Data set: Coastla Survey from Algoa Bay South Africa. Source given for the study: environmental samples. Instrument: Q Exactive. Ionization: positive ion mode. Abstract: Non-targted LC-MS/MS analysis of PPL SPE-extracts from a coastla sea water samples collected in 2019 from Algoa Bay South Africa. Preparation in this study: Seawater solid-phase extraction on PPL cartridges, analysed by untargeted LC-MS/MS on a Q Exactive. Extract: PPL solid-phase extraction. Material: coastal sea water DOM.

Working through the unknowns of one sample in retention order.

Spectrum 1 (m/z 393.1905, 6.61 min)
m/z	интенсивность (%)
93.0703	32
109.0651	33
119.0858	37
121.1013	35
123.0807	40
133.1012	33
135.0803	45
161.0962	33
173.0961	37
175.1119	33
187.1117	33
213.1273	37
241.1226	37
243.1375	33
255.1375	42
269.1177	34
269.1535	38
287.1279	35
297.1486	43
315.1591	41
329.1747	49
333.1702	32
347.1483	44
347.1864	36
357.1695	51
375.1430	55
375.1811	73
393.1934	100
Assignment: Losses from the precursor: H2O to 375.1811, 2 H2O to 357.1695, C2H6O to 347.1483, CH2O2 + H2O to 329.1747. Fragments: 375.1811 C21H27O6+, 357.1695 C21H25O5+. Likely formula C21H28O7 ([M+H]+, ion C21H29O7+). Confidence 0.87.

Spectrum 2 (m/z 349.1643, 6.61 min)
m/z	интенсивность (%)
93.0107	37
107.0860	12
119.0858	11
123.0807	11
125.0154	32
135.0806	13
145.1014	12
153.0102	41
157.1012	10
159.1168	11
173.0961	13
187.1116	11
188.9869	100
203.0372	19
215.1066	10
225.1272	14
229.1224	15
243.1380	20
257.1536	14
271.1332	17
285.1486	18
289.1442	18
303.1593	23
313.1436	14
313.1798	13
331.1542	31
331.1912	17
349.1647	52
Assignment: Losses from the precursor: H2O to 331.1542, CH2O2 to 303.1593, C2H4O2 to 289.1442, CH2O2 + H2O to 285.1486. Assigned ions: 331.1542 C19H23O5+, 303.1593 C18H23O4+. Likely formula C19H24O6 ([M+H]+, ion C19H25O6+). Confidence 0.86.

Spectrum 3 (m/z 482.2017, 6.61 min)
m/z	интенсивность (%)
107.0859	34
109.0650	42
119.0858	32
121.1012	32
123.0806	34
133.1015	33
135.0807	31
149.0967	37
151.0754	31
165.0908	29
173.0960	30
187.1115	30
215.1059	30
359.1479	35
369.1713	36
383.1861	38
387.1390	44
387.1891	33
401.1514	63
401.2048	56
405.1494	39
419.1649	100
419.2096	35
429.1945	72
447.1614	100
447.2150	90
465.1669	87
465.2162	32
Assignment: Assigned ions: 369.1713 C22H25O5+, 149.0967 C10H13O+, 109.0650 C7H9O+. Best ion formula, uncertain: C23H32NO10+.

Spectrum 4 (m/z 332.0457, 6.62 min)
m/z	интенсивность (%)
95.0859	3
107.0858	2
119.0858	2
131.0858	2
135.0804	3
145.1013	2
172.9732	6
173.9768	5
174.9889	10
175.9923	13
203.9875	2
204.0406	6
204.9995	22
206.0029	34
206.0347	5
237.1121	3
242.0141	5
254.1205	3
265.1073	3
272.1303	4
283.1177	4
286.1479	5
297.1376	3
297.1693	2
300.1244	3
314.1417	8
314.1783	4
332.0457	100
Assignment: Low-mass fragments fit 131.0858 C10H11+, 119.0858 C9H11+, 107.0858 C8H11+, 95.0859 C7H11+. Formula: undetermined. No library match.

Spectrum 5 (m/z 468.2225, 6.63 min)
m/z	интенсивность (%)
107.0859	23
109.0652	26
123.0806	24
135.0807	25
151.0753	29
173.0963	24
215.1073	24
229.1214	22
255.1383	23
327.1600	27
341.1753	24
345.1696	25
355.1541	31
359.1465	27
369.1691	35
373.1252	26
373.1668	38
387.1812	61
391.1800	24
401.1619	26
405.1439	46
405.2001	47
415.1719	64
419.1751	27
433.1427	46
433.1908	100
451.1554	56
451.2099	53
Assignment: The ion is C23H34NO9+. Confidence 0.97.

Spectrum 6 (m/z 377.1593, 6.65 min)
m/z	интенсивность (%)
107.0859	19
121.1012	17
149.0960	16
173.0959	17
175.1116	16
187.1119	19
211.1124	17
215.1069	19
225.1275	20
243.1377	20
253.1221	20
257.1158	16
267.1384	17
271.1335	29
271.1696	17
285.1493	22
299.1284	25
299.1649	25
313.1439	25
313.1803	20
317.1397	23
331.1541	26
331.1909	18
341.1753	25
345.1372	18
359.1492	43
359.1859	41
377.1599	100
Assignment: Losses from the precursor: H2O to 359.1492, CH2O2 to 331.1541, C2H4O2 to 317.1397, CH2O2 + H2O to 313.1439. Peaks explained: 359.1492 C20H23O6+, 331.1541 C19H23O5+, 271.1335 C17H19O3+. Likely formula C20H24O7 ([M+H]+, ion C20H25O7+). Confidence 0.84.
Ranked candidates for C20H24O7 [M+H]+: Ailanthone, C=C1C(O)C2(O)OCC34C(CC5C(C)=CC(=O)C(O)C5(C)C23)OC(=O)CC14 0.43 | Shinjudilactone, CC1=CC(=O)C(O)C2(C)C1CC1OC(=O)CC3C(C)C4(O)C(=O)OCC13C42 0.10 | other 0.47

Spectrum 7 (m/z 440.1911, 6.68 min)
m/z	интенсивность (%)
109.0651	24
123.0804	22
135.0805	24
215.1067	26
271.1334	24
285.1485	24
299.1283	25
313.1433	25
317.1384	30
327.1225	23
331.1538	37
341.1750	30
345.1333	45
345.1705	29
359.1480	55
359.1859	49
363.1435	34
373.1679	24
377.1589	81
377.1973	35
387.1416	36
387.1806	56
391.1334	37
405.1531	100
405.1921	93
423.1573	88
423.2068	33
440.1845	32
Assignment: Fragments: 377.1589 C20H25O7+, 345.1333 C19H21O6+, 331.1538 C19H23O5+. Likely formula C21H26O9 ([M+NH4]+, ion C21H30NO9+). Confidence 0.97.

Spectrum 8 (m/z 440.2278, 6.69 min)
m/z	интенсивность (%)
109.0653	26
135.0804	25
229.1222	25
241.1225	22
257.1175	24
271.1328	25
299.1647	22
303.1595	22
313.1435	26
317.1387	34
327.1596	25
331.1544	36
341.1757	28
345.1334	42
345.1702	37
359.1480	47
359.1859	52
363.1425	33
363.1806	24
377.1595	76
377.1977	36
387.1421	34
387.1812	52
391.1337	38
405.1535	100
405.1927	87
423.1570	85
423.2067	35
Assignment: Assigned ions: 387.1812 C22H27O6+, 377.1595 C20H25O7+, 359.1859 C21H27O5+, 345.1702 C20H25O5+, 345.1334 C19H21O6+, 331.1544 C19H23O5+. Likely formula C22H30O8 ([M+NH4]+, ion C22H34NO8+). Confidence 0.91.

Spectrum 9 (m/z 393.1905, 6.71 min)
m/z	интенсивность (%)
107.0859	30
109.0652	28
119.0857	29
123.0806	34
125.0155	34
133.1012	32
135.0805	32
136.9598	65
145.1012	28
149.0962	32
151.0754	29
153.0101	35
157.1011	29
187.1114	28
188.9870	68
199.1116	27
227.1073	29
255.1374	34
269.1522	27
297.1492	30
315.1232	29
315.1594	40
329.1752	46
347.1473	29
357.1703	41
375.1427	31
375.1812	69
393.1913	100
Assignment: Losses from the precursor: H2O to 375.1812, 2 H2O to 357.1703, CH2O2 + H2O to 329.1752. Fragments: 375.1812 C21H27O6+, 357.1703 C21H25O5+, 329.1752 C20H25O4+, 315.1594 C19H23O4+. Likely formula C21H28O7 ([M+H]+, ion C21H29O7+). Confidence 0.83.
Ranked candidates for C21H28O7 [M+H]+: COC1=C(C)C2CC(=O)OC3C(O)C4C(C)CC(O)C(=O)C4(C)C(C1=O)C23C 0.08 | Picrasin G, COC1=C(C)C2(O)CC(=O)OC3CC4C(C)CC(O)C(=O)C4(C)C(C1=O)C32C 0.07 | Nothospondin, COC1=C(C)C2CC(=O)OC3CC4C(C)C(O)C(O)C(=O)C4(C)C(C1=O)C32C 0.06 | other 0.79

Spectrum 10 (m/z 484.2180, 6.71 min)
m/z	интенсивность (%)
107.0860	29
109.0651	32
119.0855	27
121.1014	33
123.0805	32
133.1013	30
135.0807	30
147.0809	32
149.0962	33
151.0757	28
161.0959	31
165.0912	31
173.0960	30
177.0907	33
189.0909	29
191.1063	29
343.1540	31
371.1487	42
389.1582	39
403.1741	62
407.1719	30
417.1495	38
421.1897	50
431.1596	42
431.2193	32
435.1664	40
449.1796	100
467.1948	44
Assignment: Fragments: 449.1796 C23H29O9+, 435.1664 C22H27O9+, 371.1487 C21H23O6+, 177.0907 C11H13O2+, 149.0962 C10H13O+, 147.0809 C10H11O+. Best ion formula, uncertain: C23H34NO10+. Confidence 0.57.

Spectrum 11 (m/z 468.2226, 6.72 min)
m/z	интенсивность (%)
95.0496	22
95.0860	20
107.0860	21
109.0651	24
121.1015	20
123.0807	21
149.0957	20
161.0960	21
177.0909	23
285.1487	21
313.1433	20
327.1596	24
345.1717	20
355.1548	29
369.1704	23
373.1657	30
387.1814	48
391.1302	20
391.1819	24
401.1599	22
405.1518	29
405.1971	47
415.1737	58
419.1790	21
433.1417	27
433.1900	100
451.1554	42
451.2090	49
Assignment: Peaks explained: 387.1814 C22H27O6+, 373.1657 C21H25O6+, 355.1548 C21H23O5+. Likely formula C23H30O9 ([M+NH4]+, ion C23H34NO9+). Confidence 0.91.

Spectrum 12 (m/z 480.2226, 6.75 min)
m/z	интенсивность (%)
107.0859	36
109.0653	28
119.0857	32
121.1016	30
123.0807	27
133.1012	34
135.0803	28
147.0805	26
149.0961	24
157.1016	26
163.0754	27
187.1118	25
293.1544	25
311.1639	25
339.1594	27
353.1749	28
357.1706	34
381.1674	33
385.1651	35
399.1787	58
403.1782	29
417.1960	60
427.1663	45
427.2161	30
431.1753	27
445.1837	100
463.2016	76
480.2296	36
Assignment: Main product ions: 385.1651 C22H25O6+, 357.1706 C21H25O5+, 107.0859 C8H11+. Likely formula C24H30O9 ([M+NH4]+, ion C24H34NO9+). Confidence 0.96.

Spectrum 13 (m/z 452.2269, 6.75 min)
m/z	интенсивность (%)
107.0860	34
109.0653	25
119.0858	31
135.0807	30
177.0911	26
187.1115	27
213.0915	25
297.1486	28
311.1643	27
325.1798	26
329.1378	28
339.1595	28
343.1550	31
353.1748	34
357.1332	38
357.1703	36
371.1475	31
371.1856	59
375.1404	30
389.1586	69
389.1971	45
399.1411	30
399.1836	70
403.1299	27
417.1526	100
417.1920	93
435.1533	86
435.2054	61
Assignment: Peaks explained: 417.1920 C23H29O7+, 389.1586 C21H25O7+. Likely formula C23H30O8 ([M+NH4]+, ion C23H34NO8+). Confidence 0.96.

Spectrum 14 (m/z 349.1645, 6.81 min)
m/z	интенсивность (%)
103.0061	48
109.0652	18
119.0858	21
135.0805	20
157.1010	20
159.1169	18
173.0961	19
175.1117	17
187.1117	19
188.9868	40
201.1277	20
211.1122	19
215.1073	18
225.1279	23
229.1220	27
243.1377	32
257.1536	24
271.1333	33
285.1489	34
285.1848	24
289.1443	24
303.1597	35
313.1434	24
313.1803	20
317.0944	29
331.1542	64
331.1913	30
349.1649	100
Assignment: Losses from the precursor: H2O to 331.1542, CH2O2 to 303.1597, C2H4O2 to 289.1443, CH2O2 + H2O to 285.1489. Fragments: 331.1542 C19H23O5+, 303.1597 C18H23O4+, 285.1489 C18H21O3+. Likely formula C19H24O6 ([M+H]+, ion C19H25O6+). Confidence 0.85.

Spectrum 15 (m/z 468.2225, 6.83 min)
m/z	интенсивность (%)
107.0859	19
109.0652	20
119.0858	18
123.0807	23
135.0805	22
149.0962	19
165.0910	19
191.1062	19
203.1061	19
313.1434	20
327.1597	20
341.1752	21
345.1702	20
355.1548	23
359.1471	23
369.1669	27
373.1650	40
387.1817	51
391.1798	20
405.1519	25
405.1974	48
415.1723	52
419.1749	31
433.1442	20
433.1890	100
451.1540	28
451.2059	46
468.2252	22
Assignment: Likely formula C23H30O9 ([M+NH4]+, ion C23H34NO9+). This scan alone may not settle the call. Confidence 0.90.

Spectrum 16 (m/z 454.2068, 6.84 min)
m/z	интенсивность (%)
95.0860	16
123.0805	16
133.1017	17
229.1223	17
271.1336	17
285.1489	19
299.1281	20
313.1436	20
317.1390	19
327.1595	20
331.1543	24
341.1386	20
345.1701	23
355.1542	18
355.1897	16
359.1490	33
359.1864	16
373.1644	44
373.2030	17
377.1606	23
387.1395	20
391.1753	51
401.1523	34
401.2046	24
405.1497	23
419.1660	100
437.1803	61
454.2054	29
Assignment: Losses from the precursor: NH3 to 437.1803. The ion is C22H32NO9+. Confidence 1.00.

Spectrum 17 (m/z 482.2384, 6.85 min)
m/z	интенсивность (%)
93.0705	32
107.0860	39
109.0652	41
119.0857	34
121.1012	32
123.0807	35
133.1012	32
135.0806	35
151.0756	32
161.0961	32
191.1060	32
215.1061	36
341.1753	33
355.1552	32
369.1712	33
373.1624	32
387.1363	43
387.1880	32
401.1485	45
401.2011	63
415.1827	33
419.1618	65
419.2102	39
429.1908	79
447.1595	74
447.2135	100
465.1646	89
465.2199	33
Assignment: Fragment formulas: 429.1908 C24H29O7+, 109.0652 C7H9O+. The ion is C24H36NO9+. Confidence 0.98.

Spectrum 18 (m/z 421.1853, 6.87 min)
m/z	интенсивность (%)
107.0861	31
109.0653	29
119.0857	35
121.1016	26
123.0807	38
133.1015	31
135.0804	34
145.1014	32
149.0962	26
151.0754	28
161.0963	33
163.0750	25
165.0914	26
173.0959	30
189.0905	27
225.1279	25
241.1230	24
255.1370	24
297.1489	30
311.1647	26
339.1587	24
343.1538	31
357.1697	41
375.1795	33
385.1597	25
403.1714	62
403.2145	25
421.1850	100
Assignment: Losses from the precursor: CH2O2 to 375.1795, CH2O2 + H2O to 357.1697, C6H12O6 to 241.1230. Assigned ions: 375.1795 C21H27O6+, 357.1697 C21H25O5+, 343.1538 C20H23O5+, 297.1489 C19H21O3+, 119.0857 C9H11+, 107.0861 C8H11+. Likely formula C22H28O8 ([M+H]+, ion C22H29O8+). Confidence 0.83.

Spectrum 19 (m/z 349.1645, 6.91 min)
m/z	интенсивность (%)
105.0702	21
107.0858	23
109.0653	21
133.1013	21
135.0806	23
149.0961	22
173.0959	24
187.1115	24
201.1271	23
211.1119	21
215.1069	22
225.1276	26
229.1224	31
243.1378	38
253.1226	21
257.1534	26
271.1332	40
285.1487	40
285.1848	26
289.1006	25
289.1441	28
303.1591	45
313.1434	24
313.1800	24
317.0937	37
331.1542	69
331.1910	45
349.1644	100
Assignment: Losses from the precursor: H2O to 331.1542, CH2O2 to 303.1591, C2H4O2 to 289.1441, CH2O2 + H2O to 285.1487. Fragments: 331.1542 C19H23O5+, 303.1591 C18H23O4+, 285.1487 C18H21O3+. Likely formula C19H24O6 ([M+H]+, ion C19H25O6+). Confidence 0.85.
